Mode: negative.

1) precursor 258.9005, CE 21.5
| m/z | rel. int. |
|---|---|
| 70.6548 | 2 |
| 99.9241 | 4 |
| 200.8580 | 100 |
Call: Likely inorganic or metal-containing ion. This scan alone may not settle the call. Eluted at 6.0 min.

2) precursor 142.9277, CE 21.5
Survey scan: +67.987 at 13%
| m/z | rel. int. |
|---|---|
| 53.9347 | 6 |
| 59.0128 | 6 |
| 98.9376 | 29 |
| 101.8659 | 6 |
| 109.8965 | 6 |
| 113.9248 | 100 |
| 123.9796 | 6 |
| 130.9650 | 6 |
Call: Likely inorganic or metal-containing ion. This scan alone may not settle the call. Eluted at 6.0 min.

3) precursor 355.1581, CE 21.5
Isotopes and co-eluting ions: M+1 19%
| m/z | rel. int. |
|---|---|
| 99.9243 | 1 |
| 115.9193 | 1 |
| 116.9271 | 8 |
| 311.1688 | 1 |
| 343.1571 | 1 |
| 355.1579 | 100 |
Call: Likely iron adduct ion: FeC17H31O4-. Eluted at 6.1 min.

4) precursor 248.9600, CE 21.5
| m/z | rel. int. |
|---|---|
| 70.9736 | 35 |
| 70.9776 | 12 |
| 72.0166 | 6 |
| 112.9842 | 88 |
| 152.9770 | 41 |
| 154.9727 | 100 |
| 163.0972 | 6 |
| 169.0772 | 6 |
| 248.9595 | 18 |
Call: Likely inorganic or metal-containing ion. Eluted at 6.1 min.

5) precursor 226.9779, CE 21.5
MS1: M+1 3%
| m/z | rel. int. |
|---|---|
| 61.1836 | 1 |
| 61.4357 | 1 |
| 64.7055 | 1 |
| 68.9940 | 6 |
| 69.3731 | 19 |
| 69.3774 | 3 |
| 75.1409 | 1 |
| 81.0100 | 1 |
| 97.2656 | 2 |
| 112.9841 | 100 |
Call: Likely inorganic or metal-containing ion. This scan alone may not settle the call. Eluted at 6.1 min.

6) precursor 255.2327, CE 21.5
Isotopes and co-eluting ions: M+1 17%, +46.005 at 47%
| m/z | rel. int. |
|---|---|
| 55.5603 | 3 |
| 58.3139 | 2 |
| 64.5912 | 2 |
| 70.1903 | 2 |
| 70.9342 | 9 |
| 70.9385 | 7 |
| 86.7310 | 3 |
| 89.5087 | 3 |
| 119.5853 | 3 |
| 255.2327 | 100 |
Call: Best ion formula, uncertain: C16H31O2-. This scan alone may not settle the call. Eluted at 6.1 min.

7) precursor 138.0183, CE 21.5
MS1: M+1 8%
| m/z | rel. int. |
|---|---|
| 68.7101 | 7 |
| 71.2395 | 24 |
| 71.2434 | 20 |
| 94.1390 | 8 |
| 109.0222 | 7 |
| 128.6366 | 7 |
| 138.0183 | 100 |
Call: Likely inorganic or metal-containing ion. This scan alone may not settle the call. Eluted at 6.1 min.

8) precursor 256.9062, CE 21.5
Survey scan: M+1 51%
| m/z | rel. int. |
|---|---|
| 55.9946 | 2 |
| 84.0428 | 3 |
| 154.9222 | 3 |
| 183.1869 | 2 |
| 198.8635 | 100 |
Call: Likely inorganic or metal-containing ion. Eluted at 6.1 min.

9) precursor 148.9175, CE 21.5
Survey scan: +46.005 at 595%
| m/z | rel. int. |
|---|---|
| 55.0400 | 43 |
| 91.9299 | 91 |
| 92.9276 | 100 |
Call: Likely inorganic or metal-containing ion. This scan alone may not settle the call. Eluted at 6.1 min.

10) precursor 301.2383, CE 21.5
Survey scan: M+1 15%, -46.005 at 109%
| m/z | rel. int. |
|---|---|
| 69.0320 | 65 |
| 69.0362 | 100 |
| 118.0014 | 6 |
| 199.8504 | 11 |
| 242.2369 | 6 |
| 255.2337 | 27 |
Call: Precursor loses CH2O2 to 255.2337. Best ion formula, uncertain: C17H33O4-. Much of the strong signal is not assigned to this ion. Eluted at 6.1 min.

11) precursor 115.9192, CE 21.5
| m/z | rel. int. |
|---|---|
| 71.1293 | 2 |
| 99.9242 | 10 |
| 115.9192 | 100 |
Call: Likely inorganic or metal-containing ion. This scan alone may not settle the call. Eluted at 6.1 min.

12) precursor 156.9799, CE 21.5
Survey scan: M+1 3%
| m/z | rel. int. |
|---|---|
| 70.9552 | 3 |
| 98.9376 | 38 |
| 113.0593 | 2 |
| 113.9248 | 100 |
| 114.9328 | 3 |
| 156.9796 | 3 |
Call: Likely inorganic or metal-containing ion. Eluted at 6.1 min.

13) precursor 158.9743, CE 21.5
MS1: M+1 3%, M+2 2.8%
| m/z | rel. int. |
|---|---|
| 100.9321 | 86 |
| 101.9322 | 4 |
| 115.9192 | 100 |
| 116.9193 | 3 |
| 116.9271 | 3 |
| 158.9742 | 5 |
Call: Likely inorganic or metal-containing ion. Eluted at 6.2 min.

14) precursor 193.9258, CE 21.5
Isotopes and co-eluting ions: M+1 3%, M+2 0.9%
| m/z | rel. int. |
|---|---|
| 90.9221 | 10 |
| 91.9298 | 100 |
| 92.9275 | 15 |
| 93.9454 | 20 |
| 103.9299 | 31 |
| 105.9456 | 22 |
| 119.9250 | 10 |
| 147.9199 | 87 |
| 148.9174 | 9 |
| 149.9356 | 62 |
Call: Likely inorganic or metal-containing ion. Eluted at 6.2 min.

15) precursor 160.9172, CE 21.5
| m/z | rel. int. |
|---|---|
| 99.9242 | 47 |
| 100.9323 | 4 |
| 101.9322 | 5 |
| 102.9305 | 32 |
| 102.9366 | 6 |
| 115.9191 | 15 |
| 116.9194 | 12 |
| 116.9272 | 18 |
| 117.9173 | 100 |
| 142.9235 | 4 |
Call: Likely inorganic or metal-containing ion. The spectrum may be mixed. Eluted at 6.2 min.

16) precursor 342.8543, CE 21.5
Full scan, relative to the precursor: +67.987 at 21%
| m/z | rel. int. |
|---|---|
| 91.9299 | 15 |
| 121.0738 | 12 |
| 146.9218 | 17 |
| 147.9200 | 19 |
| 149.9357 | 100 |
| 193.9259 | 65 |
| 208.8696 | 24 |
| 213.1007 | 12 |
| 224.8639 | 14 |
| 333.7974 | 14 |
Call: Likely inorganic or metal-containing ion. Eluted at 6.2 min.

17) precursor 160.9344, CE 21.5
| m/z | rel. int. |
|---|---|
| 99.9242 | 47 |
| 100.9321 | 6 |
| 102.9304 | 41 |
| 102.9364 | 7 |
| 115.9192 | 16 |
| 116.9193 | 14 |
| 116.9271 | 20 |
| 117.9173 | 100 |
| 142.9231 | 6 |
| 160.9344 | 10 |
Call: Likely inorganic or metal-containing ion. The spectrum may be mixed. Eluted at 6.2 min.

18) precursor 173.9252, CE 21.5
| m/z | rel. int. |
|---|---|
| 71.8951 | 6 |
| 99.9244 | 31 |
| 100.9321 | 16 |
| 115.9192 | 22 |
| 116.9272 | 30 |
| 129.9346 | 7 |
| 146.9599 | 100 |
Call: Likely inorganic or metal-containing ion. Eluted at 6.2 min.

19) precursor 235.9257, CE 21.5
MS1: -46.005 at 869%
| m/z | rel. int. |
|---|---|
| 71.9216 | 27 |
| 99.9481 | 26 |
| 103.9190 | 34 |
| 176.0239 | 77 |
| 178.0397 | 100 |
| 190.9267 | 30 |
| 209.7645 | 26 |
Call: Likely inorganic or metal-containing ion. This scan alone may not settle the call. Eluted at 6.2 min.

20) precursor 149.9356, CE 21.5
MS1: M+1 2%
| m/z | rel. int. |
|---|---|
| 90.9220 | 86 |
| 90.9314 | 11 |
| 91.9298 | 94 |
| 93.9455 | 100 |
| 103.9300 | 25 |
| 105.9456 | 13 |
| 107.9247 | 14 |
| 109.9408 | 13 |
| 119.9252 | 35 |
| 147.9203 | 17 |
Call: Likely inorganic or metal-containing ion. Eluted at 6.2 min.

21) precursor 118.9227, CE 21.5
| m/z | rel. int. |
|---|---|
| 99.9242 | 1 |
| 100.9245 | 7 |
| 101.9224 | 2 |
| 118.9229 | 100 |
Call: Likely inorganic or metal-containing ion. Eluted at 6.2 min.

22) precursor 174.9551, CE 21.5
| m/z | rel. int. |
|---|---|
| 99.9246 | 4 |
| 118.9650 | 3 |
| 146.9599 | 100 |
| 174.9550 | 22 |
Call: Likely inorganic or metal-containing ion. Eluted at 6.2 min.

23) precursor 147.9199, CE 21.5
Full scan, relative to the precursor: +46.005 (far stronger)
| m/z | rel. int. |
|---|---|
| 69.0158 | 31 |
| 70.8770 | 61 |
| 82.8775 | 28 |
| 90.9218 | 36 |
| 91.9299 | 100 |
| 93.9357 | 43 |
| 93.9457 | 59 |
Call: Likely inorganic or metal-containing ion. Eluted at 6.3 min.

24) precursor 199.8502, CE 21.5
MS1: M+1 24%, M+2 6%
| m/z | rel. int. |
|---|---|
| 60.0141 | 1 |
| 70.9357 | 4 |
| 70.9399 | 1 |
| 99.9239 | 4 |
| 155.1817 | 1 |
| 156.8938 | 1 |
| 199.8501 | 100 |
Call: Likely inorganic or metal-containing ion. Eluted at 6.3 min.

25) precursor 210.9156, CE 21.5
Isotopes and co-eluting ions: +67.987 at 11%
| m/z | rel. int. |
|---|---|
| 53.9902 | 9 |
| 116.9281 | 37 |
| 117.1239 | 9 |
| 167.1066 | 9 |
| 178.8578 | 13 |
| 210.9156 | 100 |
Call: Likely inorganic or metal-containing ion. This scan alone may not settle the call. Eluted at 6.3 min.

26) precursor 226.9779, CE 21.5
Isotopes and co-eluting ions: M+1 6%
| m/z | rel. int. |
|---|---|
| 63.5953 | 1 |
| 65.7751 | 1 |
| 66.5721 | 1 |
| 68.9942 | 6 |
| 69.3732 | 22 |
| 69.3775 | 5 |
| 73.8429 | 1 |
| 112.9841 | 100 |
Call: Likely inorganic or metal-containing ion. This scan alone may not settle the call. Eluted at 6.3 min.

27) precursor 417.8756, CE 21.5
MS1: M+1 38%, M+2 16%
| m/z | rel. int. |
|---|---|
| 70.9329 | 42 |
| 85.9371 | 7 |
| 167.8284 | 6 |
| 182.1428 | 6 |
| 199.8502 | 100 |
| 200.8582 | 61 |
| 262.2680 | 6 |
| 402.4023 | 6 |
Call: Likely inorganic or metal-containing ion. Eluted at 6.3 min.

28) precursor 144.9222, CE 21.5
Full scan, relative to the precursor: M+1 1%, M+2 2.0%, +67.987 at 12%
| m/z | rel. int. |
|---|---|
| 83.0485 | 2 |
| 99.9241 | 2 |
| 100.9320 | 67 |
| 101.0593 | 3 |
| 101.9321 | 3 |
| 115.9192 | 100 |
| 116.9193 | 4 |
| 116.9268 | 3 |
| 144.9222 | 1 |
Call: Likely inorganic or metal-containing ion. Eluted at 6.3 min.

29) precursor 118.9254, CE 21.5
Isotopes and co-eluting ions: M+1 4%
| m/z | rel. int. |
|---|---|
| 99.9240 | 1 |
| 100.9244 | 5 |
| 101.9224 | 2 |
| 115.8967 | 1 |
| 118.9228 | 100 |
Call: Likely inorganic or metal-containing ion. Eluted at 6.3 min.

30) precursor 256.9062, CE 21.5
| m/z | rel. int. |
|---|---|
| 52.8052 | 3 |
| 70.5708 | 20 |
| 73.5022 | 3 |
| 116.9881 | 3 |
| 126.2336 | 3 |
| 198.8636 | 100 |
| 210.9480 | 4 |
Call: Likely inorganic or metal-containing ion. This scan alone may not settle the call. Eluted at 6.3 min.

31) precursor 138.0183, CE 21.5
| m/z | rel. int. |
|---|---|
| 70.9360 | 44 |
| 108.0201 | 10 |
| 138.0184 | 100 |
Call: Likely inorganic or metal-containing ion. This scan alone may not settle the call. Eluted at 6.3 min.

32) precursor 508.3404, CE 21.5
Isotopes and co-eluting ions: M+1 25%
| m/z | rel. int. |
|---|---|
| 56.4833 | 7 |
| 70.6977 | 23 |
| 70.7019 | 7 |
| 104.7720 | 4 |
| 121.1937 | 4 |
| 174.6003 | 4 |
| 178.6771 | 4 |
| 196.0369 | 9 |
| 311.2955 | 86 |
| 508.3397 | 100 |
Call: Probably LPE 20:0, C25H52NO7P, as [M-H]-. Eluted at 6.3 min.

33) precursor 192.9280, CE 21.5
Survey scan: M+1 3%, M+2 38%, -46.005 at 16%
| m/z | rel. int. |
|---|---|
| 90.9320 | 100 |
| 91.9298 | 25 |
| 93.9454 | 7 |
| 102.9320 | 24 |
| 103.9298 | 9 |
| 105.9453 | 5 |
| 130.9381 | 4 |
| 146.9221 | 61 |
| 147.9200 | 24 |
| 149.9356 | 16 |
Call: Likely inorganic or metal-containing ion. Eluted at 6.3 min.

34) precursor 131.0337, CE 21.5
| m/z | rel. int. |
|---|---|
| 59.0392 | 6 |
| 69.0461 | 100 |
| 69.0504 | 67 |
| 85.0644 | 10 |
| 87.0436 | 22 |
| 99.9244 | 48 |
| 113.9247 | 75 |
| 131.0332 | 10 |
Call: No formula scored well. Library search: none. The spectrum may be mixed. Eluted at 6.4 min.

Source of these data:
Organism or sample type: Solanum lycopersicum
Instrument: Thermo Q Exactive Plus Orbitrap
Material: roots
Treatment: hypoxia (48 h waterlogging)
Method: C30 reversed phase, negative mode
Extract: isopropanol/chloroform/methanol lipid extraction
Strain: Moneymaker
Run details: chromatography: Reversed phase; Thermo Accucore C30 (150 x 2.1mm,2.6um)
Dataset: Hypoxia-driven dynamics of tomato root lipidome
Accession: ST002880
